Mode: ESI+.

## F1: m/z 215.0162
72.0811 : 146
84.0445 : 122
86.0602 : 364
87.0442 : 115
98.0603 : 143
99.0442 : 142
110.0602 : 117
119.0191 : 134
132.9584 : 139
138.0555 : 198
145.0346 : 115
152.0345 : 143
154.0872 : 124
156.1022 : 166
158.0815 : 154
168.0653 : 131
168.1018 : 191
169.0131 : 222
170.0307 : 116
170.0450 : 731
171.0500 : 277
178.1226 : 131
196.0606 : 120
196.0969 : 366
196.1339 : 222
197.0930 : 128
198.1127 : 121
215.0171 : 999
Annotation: Low-mass fragments fit 87.0442 C4H7O2+. Eluted at 19 s.

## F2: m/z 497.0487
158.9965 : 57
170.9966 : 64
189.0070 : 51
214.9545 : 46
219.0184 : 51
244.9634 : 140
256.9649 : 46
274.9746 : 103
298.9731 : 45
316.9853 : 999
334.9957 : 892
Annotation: Reads as iron adduct ion (FeC18H21N2O11+). Estimated probability 0.63. Eluted at 19 s.

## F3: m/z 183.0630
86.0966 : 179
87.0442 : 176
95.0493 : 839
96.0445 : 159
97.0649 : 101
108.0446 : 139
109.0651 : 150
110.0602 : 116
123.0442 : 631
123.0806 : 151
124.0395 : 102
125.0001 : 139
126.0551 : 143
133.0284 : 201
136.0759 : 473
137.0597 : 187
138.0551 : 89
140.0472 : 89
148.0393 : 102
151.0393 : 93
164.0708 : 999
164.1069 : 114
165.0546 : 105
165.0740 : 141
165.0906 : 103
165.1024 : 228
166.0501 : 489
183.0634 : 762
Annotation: Low-mass fragments fit 126.0551 C6H8NO2+, 124.0395 C6H6NO2+, 110.0602 C6H8NO+, 108.0446 C6H6NO+, 87.0442 C4H7O2+. Eluted at 23 s.

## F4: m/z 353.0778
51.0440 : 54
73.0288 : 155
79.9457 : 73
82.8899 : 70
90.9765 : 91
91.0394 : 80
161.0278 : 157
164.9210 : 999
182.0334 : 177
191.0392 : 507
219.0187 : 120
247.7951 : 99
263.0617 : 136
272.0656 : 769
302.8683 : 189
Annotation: Low-mass fragments fit 91.0394 C3H7O3+, 73.0288 C3H5O2+. Eluted at 13 s.

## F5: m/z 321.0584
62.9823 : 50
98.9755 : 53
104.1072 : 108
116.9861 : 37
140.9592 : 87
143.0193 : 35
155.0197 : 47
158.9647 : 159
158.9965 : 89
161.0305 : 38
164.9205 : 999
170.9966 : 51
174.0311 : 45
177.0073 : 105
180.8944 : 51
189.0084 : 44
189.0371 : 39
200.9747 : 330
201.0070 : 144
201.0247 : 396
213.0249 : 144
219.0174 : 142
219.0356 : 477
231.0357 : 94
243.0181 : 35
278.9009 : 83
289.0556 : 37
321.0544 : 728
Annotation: Likely inorganic or metal-containing ion. Estimated probability 0.80. Eluted at 16 s.

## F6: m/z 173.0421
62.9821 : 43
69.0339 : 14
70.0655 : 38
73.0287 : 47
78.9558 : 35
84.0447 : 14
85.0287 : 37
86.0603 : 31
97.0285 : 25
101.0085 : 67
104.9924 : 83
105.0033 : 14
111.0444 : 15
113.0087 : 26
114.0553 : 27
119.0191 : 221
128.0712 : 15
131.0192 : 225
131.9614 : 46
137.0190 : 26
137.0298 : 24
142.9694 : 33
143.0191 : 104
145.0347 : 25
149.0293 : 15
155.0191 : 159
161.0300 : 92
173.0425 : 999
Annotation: Low-mass fragments fit 73.0287 C3H5O2+. Eluted at 15 s.

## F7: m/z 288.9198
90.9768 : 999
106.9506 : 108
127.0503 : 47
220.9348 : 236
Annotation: Likely inorganic or metal-containing ion. Estimated probability 0.80. Eluted at 14 s.

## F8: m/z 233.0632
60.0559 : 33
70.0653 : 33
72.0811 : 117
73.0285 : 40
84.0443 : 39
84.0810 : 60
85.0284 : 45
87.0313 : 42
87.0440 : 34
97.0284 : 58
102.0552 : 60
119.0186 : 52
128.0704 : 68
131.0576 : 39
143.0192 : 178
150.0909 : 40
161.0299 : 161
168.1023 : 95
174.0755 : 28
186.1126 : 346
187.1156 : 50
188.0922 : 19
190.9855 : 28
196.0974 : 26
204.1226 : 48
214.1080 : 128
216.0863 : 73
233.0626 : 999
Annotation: Low-mass fragments fit 102.0552 C4H8NO2+, 87.0440 C4H7O2+, 84.0443 C4H6NO+, 73.0285 C3H5O2+, 70.0653 C4H8N+. Eluted at 18 s.

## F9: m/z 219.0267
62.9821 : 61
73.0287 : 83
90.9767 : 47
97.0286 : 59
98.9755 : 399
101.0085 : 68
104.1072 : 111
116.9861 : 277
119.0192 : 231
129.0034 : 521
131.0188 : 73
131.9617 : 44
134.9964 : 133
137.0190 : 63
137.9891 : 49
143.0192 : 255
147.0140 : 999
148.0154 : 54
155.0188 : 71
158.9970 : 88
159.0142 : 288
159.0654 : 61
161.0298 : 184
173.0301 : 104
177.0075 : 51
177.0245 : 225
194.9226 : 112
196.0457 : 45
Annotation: Low-mass fragments fit 97.0286 C5H5O2+, 73.0287 C3H5O2+. Eluted at 16 s.

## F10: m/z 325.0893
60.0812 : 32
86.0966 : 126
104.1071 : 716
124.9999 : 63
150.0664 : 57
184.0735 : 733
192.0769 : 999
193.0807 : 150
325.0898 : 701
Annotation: Low-mass fragments fit 104.1071 C5H14NO+, 86.0966 C5H12N+. Often a marker: 104.1071 (choline); isomers are possible. Eluted at 25 s.

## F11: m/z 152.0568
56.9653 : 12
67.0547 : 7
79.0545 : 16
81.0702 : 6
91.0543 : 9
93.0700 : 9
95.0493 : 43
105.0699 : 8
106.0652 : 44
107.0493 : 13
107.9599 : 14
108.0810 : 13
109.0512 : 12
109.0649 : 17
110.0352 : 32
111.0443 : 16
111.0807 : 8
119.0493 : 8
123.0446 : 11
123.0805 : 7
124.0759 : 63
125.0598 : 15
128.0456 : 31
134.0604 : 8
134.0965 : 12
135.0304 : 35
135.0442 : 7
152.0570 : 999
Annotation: The ion is C5H6N5O+. Eluted at 23 s.

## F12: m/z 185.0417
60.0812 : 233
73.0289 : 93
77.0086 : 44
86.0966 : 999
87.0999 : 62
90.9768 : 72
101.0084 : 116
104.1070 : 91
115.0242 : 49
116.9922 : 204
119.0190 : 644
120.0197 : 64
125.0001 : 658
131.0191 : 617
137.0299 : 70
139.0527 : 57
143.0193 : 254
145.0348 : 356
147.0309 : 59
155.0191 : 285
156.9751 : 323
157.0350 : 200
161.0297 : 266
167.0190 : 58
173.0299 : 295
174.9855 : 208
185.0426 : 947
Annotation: Low-mass fragments fit 73.0289 C3H5O2+. Eluted at 14 s.

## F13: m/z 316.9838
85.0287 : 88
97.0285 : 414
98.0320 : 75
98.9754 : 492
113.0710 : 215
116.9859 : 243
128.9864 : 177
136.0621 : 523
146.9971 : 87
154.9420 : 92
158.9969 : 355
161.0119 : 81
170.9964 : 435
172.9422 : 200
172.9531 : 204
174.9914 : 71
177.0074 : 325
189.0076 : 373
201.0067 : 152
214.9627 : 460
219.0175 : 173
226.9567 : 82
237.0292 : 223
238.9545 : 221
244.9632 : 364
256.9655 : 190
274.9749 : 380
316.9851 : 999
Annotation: Likely inorganic or metal-containing ion. Estimated probability 0.80. Eluted at 20 s.

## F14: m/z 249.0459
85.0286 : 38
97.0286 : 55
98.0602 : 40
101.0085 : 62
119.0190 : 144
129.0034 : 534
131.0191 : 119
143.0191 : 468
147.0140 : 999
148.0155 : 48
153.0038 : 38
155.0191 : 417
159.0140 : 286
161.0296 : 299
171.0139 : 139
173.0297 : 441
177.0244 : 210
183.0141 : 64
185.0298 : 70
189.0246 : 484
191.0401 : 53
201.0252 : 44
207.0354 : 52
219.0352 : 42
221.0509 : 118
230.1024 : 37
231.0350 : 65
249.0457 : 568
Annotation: Mass differences fit CO to 221.0509, C2H4O2 to 189.0246. Eluted at 17 s.

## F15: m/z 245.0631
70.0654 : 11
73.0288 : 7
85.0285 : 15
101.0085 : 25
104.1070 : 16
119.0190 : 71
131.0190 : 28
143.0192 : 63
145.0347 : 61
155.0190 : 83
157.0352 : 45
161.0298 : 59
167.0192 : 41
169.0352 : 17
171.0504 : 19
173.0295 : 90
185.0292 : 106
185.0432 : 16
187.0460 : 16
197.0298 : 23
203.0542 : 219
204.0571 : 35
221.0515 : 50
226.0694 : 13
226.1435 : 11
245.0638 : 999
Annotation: Best ion formula, uncertain: C8H14NaO7+. Eluted at 16 s.

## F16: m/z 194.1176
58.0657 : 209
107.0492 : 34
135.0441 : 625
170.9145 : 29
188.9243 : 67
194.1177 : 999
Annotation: [M]+ of C11H16NO2; a weak lead is (4-carboxyphenyl)methyl-trimethylazanium, C[N+](C)(C)Cc1ccc(C(=O)O)cc1 or something close to it. Estimated probability 0.52. Eluted at 3 s.
Possible structures for C11H16NO2 [M]+ (probability): (4-carboxyphenyl)methyl-trimethylazanium, C[N+](C)(C)Cc1ccc(C(=O)O)cc1: 34%; (3-carboxyphenyl)methyl-trimethylazanium, C[N+](C)(C)Cc1cccc(C(=O)O)c1: 6%; other: 60%
Peak assignments: 58.0657: C3H8N+ (loss of C8H8O2); 107.0492: C7H7O+ (loss of C4H9NO); 135.0441: C8H7O2+ (loss of C3H9N); 194.1177: C11H16NO2+ precursor

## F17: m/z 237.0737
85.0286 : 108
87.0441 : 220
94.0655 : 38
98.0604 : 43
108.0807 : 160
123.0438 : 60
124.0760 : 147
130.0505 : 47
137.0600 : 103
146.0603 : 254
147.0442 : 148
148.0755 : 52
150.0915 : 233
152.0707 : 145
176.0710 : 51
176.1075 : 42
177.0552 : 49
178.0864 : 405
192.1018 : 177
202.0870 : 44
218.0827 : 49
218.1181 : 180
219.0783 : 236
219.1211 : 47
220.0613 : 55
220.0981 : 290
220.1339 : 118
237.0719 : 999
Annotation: Low-mass fragments fit 130.0505 C5H8NO3+, 98.0604 C5H8NO+, 94.0655 C6H8N+, 87.0441 C4H7O2+, 85.0286 C4H5O2+. Eluted at 22 s.

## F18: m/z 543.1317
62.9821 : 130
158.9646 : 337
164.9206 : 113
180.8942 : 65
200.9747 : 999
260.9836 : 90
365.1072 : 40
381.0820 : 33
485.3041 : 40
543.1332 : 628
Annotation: The ion is C21H28NaO15+. This scan alone may not settle the call. Much of the strong signal is not assigned to this ion. Eluted at 15 s.

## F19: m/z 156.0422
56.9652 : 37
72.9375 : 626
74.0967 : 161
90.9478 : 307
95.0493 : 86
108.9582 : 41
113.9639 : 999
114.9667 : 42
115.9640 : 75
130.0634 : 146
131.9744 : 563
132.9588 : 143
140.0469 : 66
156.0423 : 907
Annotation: Low-mass fragments fit 95.0493 C6H7O+. Eluted at 11 s.

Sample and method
Instrument: Q Exactive
Study design: Study assesses how swabs used for collecting fecal samples affect LC-MS metabolomics. Swab types S1, S2 and S3 were extracted with water, ethanol or methanol at different concentrations, alongside swab-free blanks and fecal dilution series.
Run type: blank
Method: C18 RP-UHPLC Q Exactive positive
Dataset: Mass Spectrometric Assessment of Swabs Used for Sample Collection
Tags: Swab, metabolomics, GNPS, feces
